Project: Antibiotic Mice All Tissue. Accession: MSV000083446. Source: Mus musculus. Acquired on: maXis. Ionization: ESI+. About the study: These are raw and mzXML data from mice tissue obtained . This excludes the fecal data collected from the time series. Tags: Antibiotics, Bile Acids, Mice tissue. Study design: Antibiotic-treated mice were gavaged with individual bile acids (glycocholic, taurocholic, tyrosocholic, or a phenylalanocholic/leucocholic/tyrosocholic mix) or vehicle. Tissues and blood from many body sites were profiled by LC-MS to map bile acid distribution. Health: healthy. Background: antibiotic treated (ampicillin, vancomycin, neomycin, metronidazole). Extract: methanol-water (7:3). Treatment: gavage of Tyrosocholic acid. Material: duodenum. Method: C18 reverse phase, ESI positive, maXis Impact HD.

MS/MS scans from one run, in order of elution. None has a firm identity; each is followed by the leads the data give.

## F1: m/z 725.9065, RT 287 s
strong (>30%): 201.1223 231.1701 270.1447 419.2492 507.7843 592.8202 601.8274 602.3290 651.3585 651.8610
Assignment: No confident formula. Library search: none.

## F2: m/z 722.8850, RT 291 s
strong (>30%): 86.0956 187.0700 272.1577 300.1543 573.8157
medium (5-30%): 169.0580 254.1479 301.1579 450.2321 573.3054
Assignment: Low-mass fragments fit 86.0956 C5H12N+. No confident formula. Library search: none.

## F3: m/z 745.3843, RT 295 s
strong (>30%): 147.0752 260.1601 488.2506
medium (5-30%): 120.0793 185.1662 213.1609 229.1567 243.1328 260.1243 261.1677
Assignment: Low-mass fragments fit 147.0752 C5H11N2O3+. No confident formula. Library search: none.

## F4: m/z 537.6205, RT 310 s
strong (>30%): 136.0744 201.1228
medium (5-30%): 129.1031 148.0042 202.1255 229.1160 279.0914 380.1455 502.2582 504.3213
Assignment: No confident formula. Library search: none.

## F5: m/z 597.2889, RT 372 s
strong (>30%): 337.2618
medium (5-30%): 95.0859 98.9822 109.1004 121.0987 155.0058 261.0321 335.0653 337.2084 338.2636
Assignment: Low-mass fragments fit 109.1004 C8H13+, 95.0859 C7H11+. No confident formula. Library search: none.

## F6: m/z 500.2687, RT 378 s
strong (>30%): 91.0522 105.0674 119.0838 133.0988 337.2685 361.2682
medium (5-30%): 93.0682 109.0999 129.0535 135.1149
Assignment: No confident formula. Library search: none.

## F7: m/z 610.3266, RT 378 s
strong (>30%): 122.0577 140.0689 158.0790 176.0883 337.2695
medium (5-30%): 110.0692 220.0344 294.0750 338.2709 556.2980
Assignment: No confident formula. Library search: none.

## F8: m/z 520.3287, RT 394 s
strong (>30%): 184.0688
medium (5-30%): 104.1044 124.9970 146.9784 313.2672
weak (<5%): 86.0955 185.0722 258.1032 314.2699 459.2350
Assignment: Tentative composition C24H50NNaO7P+. What was isolated is the M+2 isotope of that ion.

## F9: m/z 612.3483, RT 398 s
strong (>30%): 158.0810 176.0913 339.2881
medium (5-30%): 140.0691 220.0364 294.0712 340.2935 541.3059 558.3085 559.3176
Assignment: Fragment formulas: 339.2881 C21H39O3+, 220.0364 C7H11NO5P+, 176.0913 C7H14NO4+, 158.0810 C7H12NO3+. Tentative composition C28H55NO11P+.

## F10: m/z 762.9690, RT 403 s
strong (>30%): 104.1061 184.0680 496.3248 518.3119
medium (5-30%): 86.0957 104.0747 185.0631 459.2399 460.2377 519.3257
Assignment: Low-mass fragments fit 104.1061 C5H14NO+, 86.0957 C5H12N+. No confident formula. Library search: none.

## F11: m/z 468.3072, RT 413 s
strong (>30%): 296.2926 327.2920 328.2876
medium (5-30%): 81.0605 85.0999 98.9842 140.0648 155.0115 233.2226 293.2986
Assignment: Fragment formulas: 296.2926 C19H38NO+, 98.9842 H4O4P+, 85.0999 C6H13+. Composition C22H47NO7P+; not identified further.

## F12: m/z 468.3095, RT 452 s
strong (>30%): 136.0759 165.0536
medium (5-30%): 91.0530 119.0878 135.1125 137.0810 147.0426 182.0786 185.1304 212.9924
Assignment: Fragments: 165.0536 C9H9O3+, 136.0759 C8H10NO+, 91.0530 C7H7+. Probably FA 20:4 amide of tyrosine, C29H41NO4, as [M+H]+.

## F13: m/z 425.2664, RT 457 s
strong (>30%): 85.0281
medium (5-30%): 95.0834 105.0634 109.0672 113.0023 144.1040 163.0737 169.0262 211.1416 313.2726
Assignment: [M+H]+ of C20H41O7P; a weak lead is CCCCCCCCCCCCCCCC(=O)OCC(O)COP(=O)(O)OC or something close to it. A better scan would help confirm this.
Candidates for C20H41O7P [M+H]+, with the chance of each: CCCCCCCCCCCCCCCC(=O)OCC(O)COP(=O)(O)OC 52%; not listed 48%

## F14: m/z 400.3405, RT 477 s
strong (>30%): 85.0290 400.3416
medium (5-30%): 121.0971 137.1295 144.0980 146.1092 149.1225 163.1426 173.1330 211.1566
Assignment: Fragment formulas: 173.1330 C13H17+, 85.0290 C4H5O2+. Tentative composition C23H46NO4+. Likely class: Fatty Acyls.

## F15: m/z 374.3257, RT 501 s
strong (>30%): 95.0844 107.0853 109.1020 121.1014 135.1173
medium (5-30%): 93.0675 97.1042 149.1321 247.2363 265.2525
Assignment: Assigned ions: 135.1173 C10H15+, 121.1014 C9H13+, 107.0853 C8H11+, 95.0844 C7H11+. Probably MG 18:1, C21H40O4, as [M+NH4]+.
